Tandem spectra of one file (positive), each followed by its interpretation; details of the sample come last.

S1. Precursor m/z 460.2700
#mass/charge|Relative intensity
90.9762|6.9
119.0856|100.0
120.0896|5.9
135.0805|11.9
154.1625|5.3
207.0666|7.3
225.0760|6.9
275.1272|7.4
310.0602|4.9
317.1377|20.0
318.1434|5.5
Small ions: 135.0805 C9H11O+, 119.0856 C9H11+. RT = 1006 s

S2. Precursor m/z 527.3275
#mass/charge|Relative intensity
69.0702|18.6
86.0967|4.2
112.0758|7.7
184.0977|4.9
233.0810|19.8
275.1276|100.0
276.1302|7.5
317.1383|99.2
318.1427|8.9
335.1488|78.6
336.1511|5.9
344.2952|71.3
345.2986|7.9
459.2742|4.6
Small ions: 112.0758 C6H10NO+, 69.0702 C5H9+. RT = 1008 s

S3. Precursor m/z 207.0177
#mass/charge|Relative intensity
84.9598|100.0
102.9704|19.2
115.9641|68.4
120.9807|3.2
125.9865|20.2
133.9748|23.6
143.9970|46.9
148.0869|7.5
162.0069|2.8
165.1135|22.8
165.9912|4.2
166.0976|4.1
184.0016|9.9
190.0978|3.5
Reads as inorganic or metal-containing ion. RT = 1008 s

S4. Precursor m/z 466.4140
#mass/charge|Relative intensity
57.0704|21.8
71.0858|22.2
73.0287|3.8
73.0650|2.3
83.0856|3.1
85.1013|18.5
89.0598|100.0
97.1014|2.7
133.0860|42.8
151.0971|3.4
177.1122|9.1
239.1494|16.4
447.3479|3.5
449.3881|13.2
Precursor loses NH3 to 449.3881. Small ions: 133.0860 C6H13O3+, 89.0598 C4H9O2+, 85.1013 C6H13+, 71.0858 C5H11+, 57.0704 C4H9+. Often a marker: 133.0860 (polyethylene glycol unit), 89.0598 (polyethylene glycol unit); isomers are possible. RT = 1008 s

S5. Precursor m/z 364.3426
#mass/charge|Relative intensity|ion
57.0703|52.6|C4H9+
71.0859|37.9|C5H11+
73.0286|11.5|C3H5O2+
80.9482|10.5|
85.1013|40.4|C6H13+
89.0596|100.0|
90.9768|8.7|
107.0702|40.7|C4H11O3+
145.1222|8.4|C8H17O2+
158.9638|10.9|
261.0545|6.8|
261.2427|12.5|C15H33O3+
270.2545|6.8|
287.9270|7.7|
Tentatively 2-[2-(2-tetradecoxyethoxy)ethoxy]ethanol, CCCCCCCCCCCCCCOCCOCCOCCO or a related isomer (C20H42O4, [M+NH4]+). RT = 1009 s.
Ranked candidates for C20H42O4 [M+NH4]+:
2-[2-(2-tetradecoxyethoxy)ethoxy]ethanol, CCCCCCCCCCCCCCOCCOCCOCCO, p=0.64
none of these, p=0.36

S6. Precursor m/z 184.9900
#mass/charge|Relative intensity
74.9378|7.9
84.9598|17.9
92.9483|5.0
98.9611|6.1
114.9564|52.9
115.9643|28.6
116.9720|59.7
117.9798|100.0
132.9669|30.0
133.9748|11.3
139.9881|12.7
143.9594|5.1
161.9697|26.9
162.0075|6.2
Reads as inorganic or metal-containing ion. RT = 1009 s

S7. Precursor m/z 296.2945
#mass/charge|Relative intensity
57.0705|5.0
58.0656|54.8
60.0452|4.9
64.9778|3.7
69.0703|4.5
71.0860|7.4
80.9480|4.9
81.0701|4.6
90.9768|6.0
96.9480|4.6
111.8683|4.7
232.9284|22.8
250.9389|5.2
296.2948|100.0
Small ions: 81.0701 C6H9+, 71.0860 C5H11+, 69.0703 C5H9+, 58.0656 C3H8N+, 57.0705 C4H9+. RT = 1010 s

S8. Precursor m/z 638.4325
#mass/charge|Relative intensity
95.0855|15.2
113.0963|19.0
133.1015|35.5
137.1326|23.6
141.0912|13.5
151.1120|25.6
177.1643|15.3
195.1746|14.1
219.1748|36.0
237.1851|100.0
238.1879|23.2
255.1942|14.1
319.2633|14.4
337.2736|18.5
Small ions: 151.1120 C10H15O+, 141.0912 C8H13O2+, 137.1326 C10H17+, 133.1015 C10H13+, 113.0963 C7H13O+, 95.0855 C7H11+. RT = 1011 s

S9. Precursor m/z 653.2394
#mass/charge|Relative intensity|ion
87.0950|2.6|
133.1014|2.8|
237.1861|6.8|C15H25O2+
239.1713|2.7|
297.0746|11.1|C17H13O5+
309.2772|5.9|
310.2798|3.2|
312.0997|3.5|
327.1228|100.0|C19H19O5+
328.1266|14.5|
394.0490|3.0|
396.9740|2.9|
653.2393|4.6|precursor
Tentative composition C38H37O10+. RT = 1011 s

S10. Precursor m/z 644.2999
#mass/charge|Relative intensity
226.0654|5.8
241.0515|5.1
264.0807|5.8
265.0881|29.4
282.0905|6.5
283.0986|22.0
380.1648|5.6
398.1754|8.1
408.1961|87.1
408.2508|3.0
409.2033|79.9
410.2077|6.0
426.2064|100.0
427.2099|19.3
Formula candidates: C41H42NO6+ 0.27. RT = 1013 s

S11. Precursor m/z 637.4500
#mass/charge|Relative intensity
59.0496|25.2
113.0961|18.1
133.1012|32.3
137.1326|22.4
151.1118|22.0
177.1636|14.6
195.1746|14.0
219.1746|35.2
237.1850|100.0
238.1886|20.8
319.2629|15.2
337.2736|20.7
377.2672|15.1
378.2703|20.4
Small ions: 151.1118 C10H15O+, 137.1326 C10H17+, 133.1012 C10H13+, 113.0961 C7H13O+, 59.0496 C3H7O+. RT = 1015 s

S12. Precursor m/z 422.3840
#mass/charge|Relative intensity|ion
57.0704|29.2|C4H9+
71.0858|25.2|C5H11+
73.0287|10.3|C3H5O2+
85.1013|21.1|C6H13+
89.0597|100.0|
90.9761|5.8|
107.0703|10.4|C4H11O3+
133.0861|47.9|
151.0967|5.0|C6H15O4+
177.1125|5.2|
195.1225|69.4|C8H19O5+
240.9117|5.0|
255.1598|4.8|
405.3560|6.3|C23H49O5+ (loss of NH3)
Likely 2-[2-[2-(2-pentadecoxyethoxy)ethoxy]ethoxy]ethanol, CCCCCCCCCCCCCCCOCCOCCOCCOCCO or a close isomer (C23H48O5, [M+NH4]+). RT = 1016 s.
Ranked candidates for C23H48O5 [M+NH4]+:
2-[2-[2-(2-pentadecoxyethoxy)ethoxy]ethoxy]ethanol, CCCCCCCCCCCCCCCOCCOCCOCCOCCO, p=0.70
none of these, p=0.30

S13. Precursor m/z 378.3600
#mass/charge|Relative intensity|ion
53.9188|2.6|
57.0704|52.2|C4H9+
71.0858|30.3|C5H11+
73.0287|28.2|C3H5O2+
73.0652|3.7|
85.1012|25.7|C6H13+
89.0598|100.0|
133.0859|28.2|
139.1720|3.3|
151.0967|78.9|C6H15O4+
184.8896|5.2|
220.8433|3.6|
Likely 2-[2-(2-pentadecoxyethoxy)ethoxy]ethanol, CCCCCCCCCCCCCCCOCCOCCOCCO or a close isomer (C21H44O4, [M+NH4]+). RT = 1017 s.
Ranked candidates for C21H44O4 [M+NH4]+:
2-[2-(2-pentadecoxyethoxy)ethoxy]ethanol, CCCCCCCCCCCCCCCOCCOCCOCCO, p=0.70
none of these, p=0.30

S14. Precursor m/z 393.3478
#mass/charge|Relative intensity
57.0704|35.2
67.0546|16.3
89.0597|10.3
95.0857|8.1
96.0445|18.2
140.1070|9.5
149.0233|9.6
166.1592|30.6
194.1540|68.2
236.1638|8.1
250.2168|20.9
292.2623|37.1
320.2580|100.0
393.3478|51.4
Formula candidates: C24H45N2O2+ 0.64. The first would be C24H44N2O2 as [M+H]+. Assuming C24H45N2O2+: peaks explained: 320.2580 C20H34NO2+, 292.2623 C19H34NO+, 250.2168 C16H28NO+, 236.1638 C14H22NO2+, 194.1540 C12H20NO+, 166.1592 C11H20N+, 140.1070 C8H14NO+, 96.0445 C5H6NO+, 95.0857 C7H11+, 67.0546 C5H7+, 57.0704 C4H9+. RT = 1020 s

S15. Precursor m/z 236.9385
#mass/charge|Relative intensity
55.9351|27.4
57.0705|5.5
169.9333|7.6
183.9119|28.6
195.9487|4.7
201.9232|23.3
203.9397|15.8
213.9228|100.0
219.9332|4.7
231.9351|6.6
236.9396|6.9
Reads as inorganic or metal-containing ion. RT = 1020 s

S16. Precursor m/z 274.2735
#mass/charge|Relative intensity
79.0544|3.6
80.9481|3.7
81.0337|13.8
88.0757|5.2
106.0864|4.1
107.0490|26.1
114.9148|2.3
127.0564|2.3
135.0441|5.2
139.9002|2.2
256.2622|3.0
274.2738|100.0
Composition C16H36NO2+; not identified further. RT = 1020 s

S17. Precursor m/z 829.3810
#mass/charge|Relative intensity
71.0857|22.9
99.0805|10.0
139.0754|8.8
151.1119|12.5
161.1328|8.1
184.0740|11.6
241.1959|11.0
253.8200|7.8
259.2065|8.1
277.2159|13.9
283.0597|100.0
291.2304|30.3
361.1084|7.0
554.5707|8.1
Small ions: 161.1328 C12H17+, 151.1119 C10H15O+, 99.0805 C6H11O+, 71.0857 C5H11+. RT = 1021 s

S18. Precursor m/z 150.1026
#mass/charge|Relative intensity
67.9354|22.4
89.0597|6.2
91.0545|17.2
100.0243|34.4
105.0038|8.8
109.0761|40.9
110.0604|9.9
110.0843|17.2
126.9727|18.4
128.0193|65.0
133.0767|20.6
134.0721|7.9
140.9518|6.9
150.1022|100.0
Tentative composition C8H12N3+. RT = 1022 s

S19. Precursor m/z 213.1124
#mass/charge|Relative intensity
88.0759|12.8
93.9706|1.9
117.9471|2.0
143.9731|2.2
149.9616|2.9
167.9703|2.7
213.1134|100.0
Reads as inorganic or metal-containing ion. This scan alone may not settle the call. RT = 1022 s

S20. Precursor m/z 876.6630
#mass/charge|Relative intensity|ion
51.9572|5.1|
57.0706|14.6|C4H9+
71.0857|23.4|C5H11+
73.9954|7.5|
74.9836|5.6|
85.1014|17.2|C6H13+
87.0442|11.6|C4H7O2+
89.0599|100.0|C4H9O2+
104.9817|6.5|C2HO5+
117.0910|8.2|C6H13O2+
133.0862|33.6|C6H13O3+
184.0742|30.0|
458.0064|7.7|
845.8626|8.3|
Tentatively CCCCCCCCCCCCCCCCOCCOCCOCCOCCOCCOCCOCCOCCOCCOCCOCCOCCOCCOCCO or a related isomer (C44H90O15, [M+NH4]+). RT = 1023 s.
Ranked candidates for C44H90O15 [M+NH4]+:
CCCCCCCCCCCCCCCCOCCOCCOCCOCCOCCOCCOCCOCCOCCOCCOCCOCCOCCOCCO, p=0.57
none of these, p=0.43

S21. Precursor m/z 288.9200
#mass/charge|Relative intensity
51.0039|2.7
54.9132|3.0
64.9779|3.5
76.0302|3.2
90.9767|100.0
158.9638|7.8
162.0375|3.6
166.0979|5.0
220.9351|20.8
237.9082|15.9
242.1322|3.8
Reads as inorganic or metal-containing ion. RT = 1027 s

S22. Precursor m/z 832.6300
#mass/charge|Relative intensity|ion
57.0704|20.8|C4H9+
69.0701|4.9|C5H9+
71.0857|24.1|C5H11+
73.0651|6.9|C4H9O+
85.1012|19.0|C6H13+
87.0439|6.9|C4H7O2+
89.0597|100.0|C4H9O2+
111.1172|4.8|C8H15+
117.0913|6.4|C6H13O2+
133.0858|36.5|C6H13O3+
177.1124|7.7|C8H17O4+
241.9397|4.4|
438.2529|4.6|
630.5220|4.8|
Tentatively CCCCCCCCCCCCCCCCOCCOCCOCCOCCOCCOCCOCCOCCOCCOCCOCCOCCOCCO or a related isomer (C42H86O14, [M+NH4]+). RT = 1027 s.
Ranked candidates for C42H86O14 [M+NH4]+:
CCCCCCCCCCCCCCCCOCCOCCOCCOCCOCCOCCOCCOCCOCCOCCOCCOCCOCCO, p=0.56
none of these, p=0.44

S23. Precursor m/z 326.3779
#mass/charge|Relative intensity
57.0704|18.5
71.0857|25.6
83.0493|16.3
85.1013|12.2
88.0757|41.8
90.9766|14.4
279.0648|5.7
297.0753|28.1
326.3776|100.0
Tentative composition C22H48N+. RT = 1027 s

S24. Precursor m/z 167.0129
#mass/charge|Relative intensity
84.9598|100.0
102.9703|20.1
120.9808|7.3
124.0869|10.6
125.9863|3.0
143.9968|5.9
Reads as calcium adduct ion (CaC5H7N2O2+). RT = 1029 s

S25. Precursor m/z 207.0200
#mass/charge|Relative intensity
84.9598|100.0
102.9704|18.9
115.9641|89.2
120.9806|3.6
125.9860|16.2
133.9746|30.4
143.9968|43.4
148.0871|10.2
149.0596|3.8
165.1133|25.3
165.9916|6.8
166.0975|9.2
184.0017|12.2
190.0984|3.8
Reads as inorganic or metal-containing ion. RT = 1030 s

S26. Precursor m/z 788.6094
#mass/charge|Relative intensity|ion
57.0703|21.7|C4H9+
71.0858|21.2|C5H11+
73.0649|5.2|C4H9O+
75.9170|3.2|
85.1012|7.1|C6H13+
87.0440|3.7|
89.0598|100.0|C4H9O2+
97.1007|3.7|
117.0909|4.0|
133.0862|38.9|C6H13O3+
177.1123|13.2|C8H17O4+
184.0731|21.9|C9H12O4+•
306.8592|3.9|
635.8348|4.0|
Tentatively CCCCCCCCCCCCCCCCOCCOCCOCCOCCOCCOCCOCCOCCOCCOCCOCCOCCO or a related isomer (C40H82O13, [M+NH4]+). Likely class: Organooxygen compounds. RT = 1032 s.
Ranked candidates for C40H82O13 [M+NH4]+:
CCCCCCCCCCCCCCCCOCCOCCOCCOCCOCCOCCOCCOCCOCCOCCOCCOCCO, p=0.55
CCCCCCCCCCCCC(CC)COCCOCCOCCOCCOCCOCCOCCOCCOCCOCCOCCOCCO, p=0.03
none of these, p=0.42

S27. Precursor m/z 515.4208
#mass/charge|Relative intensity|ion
57.0703|5.9|C4H9+
74.0967|4.6|C4H12N+
90.9767|5.9|
101.0707|4.4|C4H9N2O+
232.1691|15.4|C15H22NO+
288.2316|43.2|C19H30NO+
289.2354|4.9|
342.2794|5.9|C23H36NO+
358.2729|20.8|C23H36NO2+
389.3167|48.7|C24H41N2O2+
398.3417|35.8|C27H44NO+
414.3368|100.0|C27H44NO2+
415.3412|19.7|
442.3307|5.9|C28H44NO3+ (loss of C4H11N)
Likely formula C32H54N2O3 ([M+H]+, ion C32H55N2O3+). RT = 1032 s

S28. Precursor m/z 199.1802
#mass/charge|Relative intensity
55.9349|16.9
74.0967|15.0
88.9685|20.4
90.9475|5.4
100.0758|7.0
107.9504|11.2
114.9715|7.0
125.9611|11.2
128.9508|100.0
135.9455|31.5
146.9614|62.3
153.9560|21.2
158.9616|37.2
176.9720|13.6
Reads as inorganic or metal-containing ion. RT = 1035 s

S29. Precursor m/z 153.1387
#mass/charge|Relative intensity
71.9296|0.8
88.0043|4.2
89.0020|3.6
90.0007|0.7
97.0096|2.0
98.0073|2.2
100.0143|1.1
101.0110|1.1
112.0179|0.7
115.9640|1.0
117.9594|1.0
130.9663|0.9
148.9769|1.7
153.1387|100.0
Tentative composition C9H17N2+. Another ion of the same compound would help confirm this. RT = 1036 s

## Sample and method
Mass spectrometer: Q-Exactive plus
Method: MS1 resolution 17K, TOP8
Dose: concentration level 1
Run type: standard
Material: NIH standard mixture
Title: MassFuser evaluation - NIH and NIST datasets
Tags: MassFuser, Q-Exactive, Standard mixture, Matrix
